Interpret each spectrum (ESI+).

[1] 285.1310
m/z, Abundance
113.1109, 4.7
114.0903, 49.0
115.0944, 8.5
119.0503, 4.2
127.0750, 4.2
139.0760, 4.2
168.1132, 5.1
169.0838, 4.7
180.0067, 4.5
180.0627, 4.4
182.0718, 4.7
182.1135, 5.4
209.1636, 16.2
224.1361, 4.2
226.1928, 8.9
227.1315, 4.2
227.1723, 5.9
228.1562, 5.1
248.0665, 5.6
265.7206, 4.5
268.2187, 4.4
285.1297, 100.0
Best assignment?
Best ion formula, uncertain: C12H22NaO6+. Another ion of the same compound would help confirm this. Retention time: 176 s.

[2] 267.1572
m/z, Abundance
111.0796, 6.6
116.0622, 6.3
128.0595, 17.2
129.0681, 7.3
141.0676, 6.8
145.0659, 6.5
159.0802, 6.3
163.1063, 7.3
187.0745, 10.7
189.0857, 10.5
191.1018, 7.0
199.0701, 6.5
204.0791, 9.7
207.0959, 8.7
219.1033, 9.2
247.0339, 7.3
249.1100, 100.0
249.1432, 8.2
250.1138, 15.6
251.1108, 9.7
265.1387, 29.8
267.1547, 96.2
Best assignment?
Best ion formula, uncertain: C15H23O4+. This scan alone may not settle the call. Much of the strong signal is not assigned to this ion. Retention time: 155 s.

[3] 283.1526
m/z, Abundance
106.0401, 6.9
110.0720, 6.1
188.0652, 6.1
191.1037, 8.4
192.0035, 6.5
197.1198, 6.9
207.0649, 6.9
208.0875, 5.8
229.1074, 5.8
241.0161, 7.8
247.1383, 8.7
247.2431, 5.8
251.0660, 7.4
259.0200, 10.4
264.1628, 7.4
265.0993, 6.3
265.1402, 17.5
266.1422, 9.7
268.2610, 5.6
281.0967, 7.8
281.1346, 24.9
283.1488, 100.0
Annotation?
Best ion formula, uncertain: C15H23O5+. This scan alone may not settle the call. Retention time: 142 s.

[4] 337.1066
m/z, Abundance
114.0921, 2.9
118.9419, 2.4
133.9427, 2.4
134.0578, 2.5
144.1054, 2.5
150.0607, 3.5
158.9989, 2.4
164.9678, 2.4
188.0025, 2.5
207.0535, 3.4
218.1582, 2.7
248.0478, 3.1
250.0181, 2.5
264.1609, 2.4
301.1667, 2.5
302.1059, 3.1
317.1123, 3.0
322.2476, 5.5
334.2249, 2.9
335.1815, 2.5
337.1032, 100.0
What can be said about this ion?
Best ion formula, uncertain: C18H18NaO5+. Another ion of the same compound would help confirm this. Retention time: 137 s.

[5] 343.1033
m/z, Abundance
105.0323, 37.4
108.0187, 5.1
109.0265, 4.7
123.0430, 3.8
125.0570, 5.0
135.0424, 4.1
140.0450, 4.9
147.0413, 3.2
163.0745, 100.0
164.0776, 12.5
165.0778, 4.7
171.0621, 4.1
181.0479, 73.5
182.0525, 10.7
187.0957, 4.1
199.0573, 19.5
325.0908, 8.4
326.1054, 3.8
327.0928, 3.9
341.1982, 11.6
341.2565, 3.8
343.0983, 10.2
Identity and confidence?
Tentatively COc1cc(C(=O)OCC2OC(O)C(O)C(O)C2O)cc(OC)c1O or a related isomer (C15H20O10, [M+H-H2O]+). Retention time: 162 s.
Possible structures for C15H20O10 [M+H-H2O]+ (probability): COc1cc(C(=O)OCC2OC(O)C(O)C(O)C2O)cc(OC)c1O, p=0.29 | Benzoic acid + 1O, 2MeO, O-Hex, COc1cc(C(=O)OC2OC(CO)C(O)C(O)C2O)cc(OC)c1O, p=0.08 | COc1cc(C(=O)OC2C(O)OC(CO)C(O)C2O)cc(OC)c1O, p=0.05 | COc1cc(C(=O)OC2C(O)C(O)OC(CO)C2O)cc(OC)c1O (in silico), p=0.04 | something else, p=0.54
Peak formulas, by exact mass: 105.0323 C7H5O+ | 109.0265 C6H5O2+ | 135.0424 C8H7O2+ | 163.0745 C10H11O2+ (C5H8O7 lost) | 181.0479 C9H9O4+ (C6H10O5 lost) | 187.0957 C9H15O4+ (C6H4O5 lost) | 199.0573 C9H11O5+ (C6H8O4 lost) | 325.0908 C15H17O8+ (H2O lost) | 343.0983 precursor

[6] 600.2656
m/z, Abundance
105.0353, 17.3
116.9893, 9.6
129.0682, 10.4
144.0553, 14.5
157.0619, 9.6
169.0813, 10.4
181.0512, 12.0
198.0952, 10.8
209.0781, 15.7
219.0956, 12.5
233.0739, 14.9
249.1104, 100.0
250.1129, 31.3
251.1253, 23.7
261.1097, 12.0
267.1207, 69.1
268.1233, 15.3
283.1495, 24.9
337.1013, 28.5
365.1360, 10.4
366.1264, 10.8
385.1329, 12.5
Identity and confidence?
Best ion formula, uncertain: C28H42NO13+. Retention time: 149 s.
Peak formulas, by exact mass: 129.0682 C10H9+ | 198.0952 C6H16NO6+ | 209.0781 C11H13O4+ | 249.1104 C14H17O4+ | 251.1253 C14H19O4+ | 261.1097 C15H17O4+ | 267.1207 C14H19O5+ | 366.1264 C10H24NO13+ | 385.1329 C14H25O12+

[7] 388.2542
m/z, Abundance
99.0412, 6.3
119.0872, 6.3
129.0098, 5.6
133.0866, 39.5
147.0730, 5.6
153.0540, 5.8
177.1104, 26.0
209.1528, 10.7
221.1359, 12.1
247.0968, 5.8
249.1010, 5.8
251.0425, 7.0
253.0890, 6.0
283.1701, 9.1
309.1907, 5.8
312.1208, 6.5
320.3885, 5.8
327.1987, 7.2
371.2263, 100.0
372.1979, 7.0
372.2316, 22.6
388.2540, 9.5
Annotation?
[M+NH4]+ of C16H34O9, probably Octaethylene glycol, OCCOCCOCCOCCOCCOCCOCCOCCO. This scan alone may not settle the call. Retention time: 145 s.
Possible structures for C16H34O9 [M+NH4]+ (probability): Octaethylene glycol, OCCOCCOCCOCCOCCOCCOCCOCCO, p=0.77 | something else, p=0.23
Peak formulas, by exact mass: 133.0866 C6H13O3+ (*CCOCCOCCO) | 153.0540 C8H9O3+ | 177.1104 C8H17O4+ (*CCOCCOCCOCCO) | 209.1528 C13H21O2+ (C3H17NO7 lost) | 309.1907 C14H29O7+ (*CCOCCOCCOCCOCCOCCOCCO) | 327.1987 C14H31O8+ (*OCCOCCOCCOCCOCCOCCOCCO) | 371.2263 C16H35O9+ (NH3 lost) | 388.2540 precursor

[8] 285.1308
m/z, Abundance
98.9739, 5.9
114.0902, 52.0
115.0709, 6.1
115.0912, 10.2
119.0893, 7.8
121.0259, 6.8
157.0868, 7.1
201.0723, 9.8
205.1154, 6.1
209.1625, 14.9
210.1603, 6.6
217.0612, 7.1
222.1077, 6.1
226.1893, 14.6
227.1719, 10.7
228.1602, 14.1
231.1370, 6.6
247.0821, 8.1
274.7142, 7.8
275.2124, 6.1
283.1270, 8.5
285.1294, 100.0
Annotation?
Best ion formula, uncertain: C12H22NaO6+. Another ion of the same compound would help confirm this. Much of the strong signal is not assigned to this ion. Retention time: 174 s.

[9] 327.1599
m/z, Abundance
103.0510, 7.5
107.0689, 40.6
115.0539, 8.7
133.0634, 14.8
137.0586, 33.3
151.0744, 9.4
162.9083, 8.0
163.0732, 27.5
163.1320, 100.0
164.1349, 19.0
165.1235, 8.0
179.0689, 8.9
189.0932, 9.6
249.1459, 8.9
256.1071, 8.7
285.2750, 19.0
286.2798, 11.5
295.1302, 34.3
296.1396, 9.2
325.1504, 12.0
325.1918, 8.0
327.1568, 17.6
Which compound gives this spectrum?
Best ion formula, uncertain: C20H23O4+. Retention time: 173 s.

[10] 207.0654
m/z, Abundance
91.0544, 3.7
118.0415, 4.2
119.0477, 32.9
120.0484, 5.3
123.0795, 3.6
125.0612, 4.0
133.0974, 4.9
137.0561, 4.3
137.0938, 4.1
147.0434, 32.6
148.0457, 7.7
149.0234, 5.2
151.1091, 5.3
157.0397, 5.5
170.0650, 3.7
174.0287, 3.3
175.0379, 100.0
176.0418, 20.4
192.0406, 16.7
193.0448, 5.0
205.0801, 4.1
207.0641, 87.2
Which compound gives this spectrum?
[M+H-H2O]+ of C11H12O5, probably Sinapic acid, COc1cc(C=CC(=O)O)cc(OC)c1O. Likely class: Cinnamic acids and derivatives. Retention time: 160 s.
Possible structures for C11H12O5 [M+H-H2O]+ (probability): Sinapic acid, COc1cc(C=CC(=O)O)cc(OC)c1O, p=0.79 | something else, p=0.21
Peak formulas, by exact mass: 119.0477 C8H7O+ (C3H4O3 lost) | 147.0434 C9H7O2+ coumaroyl acylium | 149.0234 C8H5O3+ (C3H6O lost) | 175.0379 C10H7O3+ (CH4O lost) | 207.0641 precursor

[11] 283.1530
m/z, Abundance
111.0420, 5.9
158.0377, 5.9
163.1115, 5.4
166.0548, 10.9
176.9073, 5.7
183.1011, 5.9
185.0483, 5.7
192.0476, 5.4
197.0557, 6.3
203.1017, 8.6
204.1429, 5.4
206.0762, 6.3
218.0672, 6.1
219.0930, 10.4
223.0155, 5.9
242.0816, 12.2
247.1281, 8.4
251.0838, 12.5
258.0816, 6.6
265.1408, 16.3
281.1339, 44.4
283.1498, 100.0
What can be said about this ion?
Best ion formula, uncertain: C15H23O5+. This scan alone may not settle the call. Retention time: 148 s.

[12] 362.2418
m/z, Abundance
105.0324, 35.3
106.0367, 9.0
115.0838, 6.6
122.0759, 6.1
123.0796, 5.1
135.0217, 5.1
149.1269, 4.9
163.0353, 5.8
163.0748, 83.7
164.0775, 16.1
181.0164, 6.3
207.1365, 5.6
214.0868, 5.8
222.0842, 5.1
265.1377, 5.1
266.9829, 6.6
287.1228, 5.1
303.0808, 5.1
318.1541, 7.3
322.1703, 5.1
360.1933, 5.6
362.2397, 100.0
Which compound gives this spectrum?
Best ion formula, uncertain: C14H36NO9+. Another ion of the same compound would help confirm this. Retention time: 139 s.
Peak formulas, by exact mass: 105.0324 C7H5O+ | 123.0796 C8H11O+ | 163.0748 C10H11O2+ (C4H25NO7 lost) | 362.2397 precursor

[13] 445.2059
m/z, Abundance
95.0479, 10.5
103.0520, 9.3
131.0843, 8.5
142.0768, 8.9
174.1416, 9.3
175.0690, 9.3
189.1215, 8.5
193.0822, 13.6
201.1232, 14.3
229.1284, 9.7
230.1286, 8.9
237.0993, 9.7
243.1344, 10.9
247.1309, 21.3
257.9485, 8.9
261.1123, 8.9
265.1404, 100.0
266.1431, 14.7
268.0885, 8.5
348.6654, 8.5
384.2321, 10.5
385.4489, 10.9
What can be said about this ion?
Tentatively dihydrophaseic acid 4-O-glucoside, CC(C=CC1(O)C2(C)COC1(C)CC(OC1OC(CO)C(O)C(O)C1O)C2)=CC(=O)O or a related isomer (C21H32O10, [M+H]+). This scan alone may not settle the call. Retention time: 142 s.
Possible structures for C21H32O10 [M+H]+ (probability): dihydrophaseic acid 4-O-glucoside, CC(C=CC1(O)C2(C)COC1(C)CC(OC1OC(CO)C(O)C(O)C1O)C2)=CC(=O)O, p=0.58 | something else, p=0.42
Peak formulas, by exact mass: 95.0479 C6H7O+ | 103.0520 C8H7+ | 131.0843 C10H11+ | 243.1344 C16H19O2+ | 247.1309 C15H19O3+ (C6H14O7 lost) | 265.1404 C15H21O4+ (C6H12O6 lost)

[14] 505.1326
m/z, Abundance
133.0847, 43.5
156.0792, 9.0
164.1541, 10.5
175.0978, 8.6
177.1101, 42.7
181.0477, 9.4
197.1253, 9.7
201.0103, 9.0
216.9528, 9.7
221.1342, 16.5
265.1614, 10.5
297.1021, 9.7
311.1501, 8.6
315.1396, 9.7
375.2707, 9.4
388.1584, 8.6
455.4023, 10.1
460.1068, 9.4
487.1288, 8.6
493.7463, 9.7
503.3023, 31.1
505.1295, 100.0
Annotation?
The ion is C22H26NaO12+. Another ion of the same compound would help confirm this. Retention time: 164 s.

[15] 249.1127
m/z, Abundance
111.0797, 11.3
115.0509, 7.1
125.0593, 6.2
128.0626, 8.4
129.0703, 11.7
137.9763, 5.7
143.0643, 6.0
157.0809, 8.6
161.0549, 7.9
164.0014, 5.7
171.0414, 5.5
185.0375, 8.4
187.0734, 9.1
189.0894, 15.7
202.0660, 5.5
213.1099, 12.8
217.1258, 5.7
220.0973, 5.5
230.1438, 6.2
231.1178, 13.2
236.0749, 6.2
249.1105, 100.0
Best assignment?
Best ion formula, uncertain: C14H17O4+. Possibly formed in the source. Retention time: 149 s.

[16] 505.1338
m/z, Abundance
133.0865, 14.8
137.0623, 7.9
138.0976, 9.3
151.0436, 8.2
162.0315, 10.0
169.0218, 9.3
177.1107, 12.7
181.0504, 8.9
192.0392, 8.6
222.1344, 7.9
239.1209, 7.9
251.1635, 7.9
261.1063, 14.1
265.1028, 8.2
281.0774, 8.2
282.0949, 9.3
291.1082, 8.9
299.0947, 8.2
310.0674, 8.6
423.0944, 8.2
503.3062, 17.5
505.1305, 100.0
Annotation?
Best ion formula, uncertain: C22H26NaO12+. Another ion of the same compound would help confirm this. Retention time: 162 s.
Peak formulas, by exact mass: 133.0865 C6H13O3+ | 177.1107 C8H17O4+ | 181.0504 C9H9O4+ | 251.1635 C15H23O3+ | 261.1063 C13H18NaO4+ | 291.1082 C12H19O8+ | 299.0947 C10H19O10+ | 423.0944 C19H19O11+ (C3H7NaO lost) | 505.1305 precursor

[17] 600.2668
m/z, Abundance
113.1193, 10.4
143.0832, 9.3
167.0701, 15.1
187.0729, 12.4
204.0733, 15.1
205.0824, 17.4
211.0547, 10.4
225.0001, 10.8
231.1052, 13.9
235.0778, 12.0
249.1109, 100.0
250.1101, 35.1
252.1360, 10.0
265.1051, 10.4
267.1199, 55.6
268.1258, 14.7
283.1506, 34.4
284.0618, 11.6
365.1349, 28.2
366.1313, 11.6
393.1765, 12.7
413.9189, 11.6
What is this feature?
Likely Lyoniresinol 9'-glucoside, COc1cc(C2c3c(cc(OC)c(O)c3OC)CC(CO)C2COC2OC(CO)C(O)C(O)C2O)cc(OC)c1O or a close isomer (C28H38O13, [M+NH4]+). Retention time: 156 s.
Possible structures for C28H38O13 [M+NH4]+ (probability): COc1cc(C2c3c(cc(OC)c(OC)c3O)CC(COC3OC(CO)C(O)C(O)C3O)C2CO)cc(O)c1OC, p=0.14 | Lyoniresinol 9'-glucoside, COc1cc(C2c3c(cc(OC)c(O)c3OC)CC(CO)C2COC2OC(CO)C(O)C(O)C2O)cc(OC)c1O, p=0.10 | Lyoniresinol 9-glucoside, COc1cc(C2c3c(cc(OC)c(O)c3OC)CC(COC3OC(CO)C(O)C(O)C3O)C2CO)cc(OC)c1O, p=0.05 | 5,5'-Dimethoxylariciresinol 4-O-glucoside, COc1cc(CC2COC(c3cc(OC)c(OC4OC(CO)C(O)C(O)C4O)c(OC)c3)C2CO)cc(OC)c1O, p=0.05 | COc1cc(C2c3c(cc(OC)c(OC4OC(CO)C(O)C(O)C4O)c3OC)CC(CO)C2CO)cc(OC)c1O, p=0.04 | something else, p=0.62
Peak formulas, by exact mass: 143.0832 C11H11+ | 167.0701 C9H11O3+ | 187.0729 C12H11O2+ | 205.0824 C12H13O3+ | 225.0001 C9H5O7+ | 235.0778 C9H15O7+ | 249.1109 C14H17O4+ | 252.1360 C17H18NO+ | 265.1051 C14H17O5+ | 267.1199 C14H19O5+ | 283.1506 C15H23O5+ | 284.0618 C8H14NO10+

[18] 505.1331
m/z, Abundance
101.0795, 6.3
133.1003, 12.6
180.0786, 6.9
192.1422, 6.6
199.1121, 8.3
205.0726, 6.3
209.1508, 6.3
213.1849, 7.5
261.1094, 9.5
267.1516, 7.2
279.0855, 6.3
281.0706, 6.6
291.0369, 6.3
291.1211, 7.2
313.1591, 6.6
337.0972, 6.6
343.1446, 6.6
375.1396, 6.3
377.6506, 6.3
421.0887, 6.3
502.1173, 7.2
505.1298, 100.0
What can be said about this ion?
Best ion formula, uncertain: C22H26NaO12+. Another ion of the same compound would help confirm this. Retention time: 167 s.

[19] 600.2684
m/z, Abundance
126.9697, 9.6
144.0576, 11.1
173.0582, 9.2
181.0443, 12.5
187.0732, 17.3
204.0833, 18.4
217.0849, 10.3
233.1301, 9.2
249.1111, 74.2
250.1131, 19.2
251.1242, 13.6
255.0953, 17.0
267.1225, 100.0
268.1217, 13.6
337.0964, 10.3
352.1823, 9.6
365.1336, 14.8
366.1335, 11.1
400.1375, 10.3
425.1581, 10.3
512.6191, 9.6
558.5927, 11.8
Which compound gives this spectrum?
Likely Lyoniresinol 9'-glucoside, COc1cc(C2c3c(cc(OC)c(O)c3OC)CC(CO)C2COC2OC(CO)C(O)C(O)C2O)cc(OC)c1O or a close isomer (C28H38O13, [M+NH4]+). Retention time: 155 s.
Possible structures for C28H38O13 [M+NH4]+ (probability): Lyoniresinol 9-glucoside, COc1cc(C2c3c(cc(OC)c(O)c3OC)CC(COC3OC(CO)C(O)C(O)C3O)C2CO)cc(OC)c1O, p=0.14 | Lyoniresinol 9'-glucoside, COc1cc(C2c3c(cc(OC)c(O)c3OC)CC(CO)C2COC2OC(CO)C(O)C(O)C2O)cc(OC)c1O, p=0.09 | COc1cc(C2c3c(cc(OC)c(OC)c3O)CC(COC3OC(CO)C(O)C(O)C3O)C2CO)cc(O)c1OC, p=0.09 | COc1cc(C2c3c(cc(OC)c(OC4OC(CO)C(O)C(O)C4O)c3OC)CC(CO)C2CO)cc(OC)c1O, p=0.03 | COc1cc(C2c3c(cc(OC)c(OC)c3O)CC(CO)C2COC2OC(CO)C(O)C(O)C2O)cc(OC)c1O, p=0.03 | something else, p=0.62
Peak formulas, by exact mass: 173.0582 C11H9O2+ | 187.0732 C12H11O2+ | 204.0833 C8H14NO5+ | 217.0849 C13H13O3+ | 233.1301 C18H17+ | 249.1111 C14H17O4+ | 251.1242 C14H19O4+ | 267.1225 C14H19O5+ | 337.0964 C9H21O13+ | 366.1335 C14H24NO10+ | 425.1581 C17H29O12+ (C11H13NO lost)

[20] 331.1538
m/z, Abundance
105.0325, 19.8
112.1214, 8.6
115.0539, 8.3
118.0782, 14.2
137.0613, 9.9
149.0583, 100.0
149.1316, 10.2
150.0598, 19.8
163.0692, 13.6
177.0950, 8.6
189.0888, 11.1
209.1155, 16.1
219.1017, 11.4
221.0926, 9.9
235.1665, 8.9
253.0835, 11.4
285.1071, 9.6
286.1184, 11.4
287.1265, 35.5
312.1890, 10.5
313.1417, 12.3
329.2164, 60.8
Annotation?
Best ion formula, uncertain: C19H23O5+. Retention time: 162 s.
Peak formulas, by exact mass: 105.0325 C7H5O+ | 115.0539 C9H7+ | 149.0583 C9H9O2+ (C10H14O3 lost) | 149.1316 C11H17+ (C8H6O5 lost) | 189.0888 C12H13O2+ (C7H10O3 lost) | 209.1155 C12H17O3+ (C7H6O2 lost) | 219.1017 C13H15O3+ (C6H8O2 lost) | 221.0926 C16H13O+ (C3H10O4 lost) | 253.0835 C16H13O3+ (C3H10O2 lost) | 285.1071 C17H17O4+ (C2H6O lost) | 287.1265 C17H19O4+ (C2H4O lost) | 313.1417 C19H21O4+ (H2O lost)

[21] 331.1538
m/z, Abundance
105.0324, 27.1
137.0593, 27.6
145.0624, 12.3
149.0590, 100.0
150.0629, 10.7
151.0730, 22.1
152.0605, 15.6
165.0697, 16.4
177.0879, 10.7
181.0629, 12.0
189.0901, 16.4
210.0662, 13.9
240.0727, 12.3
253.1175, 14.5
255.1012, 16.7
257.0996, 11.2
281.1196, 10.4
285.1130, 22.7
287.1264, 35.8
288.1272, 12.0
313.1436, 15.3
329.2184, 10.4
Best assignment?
Likely formula C19H22O5 ([M+H]+, ion C19H23O5+). Retention time: 167 s.
Peak formulas, by exact mass: 105.0324 C7H5O+ | 137.0593 C8H9O2+ (C11H14O3 lost) | 145.0624 C10H9O+ (C9H14O4 lost) | 149.0590 C9H9O2+ (C10H14O3 lost) | 151.0730 C9H11O2+ (C10H12O3 lost) | 165.0697 C13H9+ (C6H14O5 lost) | 177.0879 C11H13O2+ (C8H10O3 lost) | 181.0629 C13H9O+ (C6H14O4 lost) | 189.0901 C12H13O2+ (C7H10O3 lost) | 255.1012 C16H15O3+ (C3H8O2 lost) | 285.1130 C17H17O4+ (C2H6O lost) | 287.1264 C17H19O4+ (C2H4O lost) | 313.1436 C19H21O4+ (H2O lost)

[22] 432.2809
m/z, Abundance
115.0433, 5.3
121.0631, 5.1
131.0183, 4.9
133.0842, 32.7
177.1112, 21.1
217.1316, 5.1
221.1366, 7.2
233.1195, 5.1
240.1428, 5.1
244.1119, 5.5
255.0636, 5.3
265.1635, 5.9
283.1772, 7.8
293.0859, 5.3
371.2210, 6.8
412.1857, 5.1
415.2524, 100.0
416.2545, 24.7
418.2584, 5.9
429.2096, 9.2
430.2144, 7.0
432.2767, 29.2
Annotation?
[M+NH4]+ of C18H38O10; best candidate, uncertain: Nonaethylene glycol, OCCOCCOCCOCCOCCOCCOCCOCCOCCO. This scan alone may not settle the call. Retention time: 152 s.
Possible structures for C18H38O10 [M+NH4]+ (probability): Nonaethylene glycol, OCCOCCOCCOCCOCCOCCOCCOCCOCCO, p=0.56 | something else, p=0.44
Peak formulas, by exact mass: 121.0631 C8H9O+ | 133.0842 C6H13O3+ | 177.1112 C8H17O4+ | 221.1366 C10H21O5+ | 240.1428 C9H22NO6+ (C9H20O4 lost) | 371.2210 C16H35O9+ (C2H7NO lost) | 415.2524 C18H39O10+ (NH3 lost) | 432.2767 precursor

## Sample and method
Species: Homo sapiens
Mass spectrometer: maXis
Preparation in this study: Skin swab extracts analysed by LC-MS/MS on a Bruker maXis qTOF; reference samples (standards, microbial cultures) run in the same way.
Material: skin swab
Title: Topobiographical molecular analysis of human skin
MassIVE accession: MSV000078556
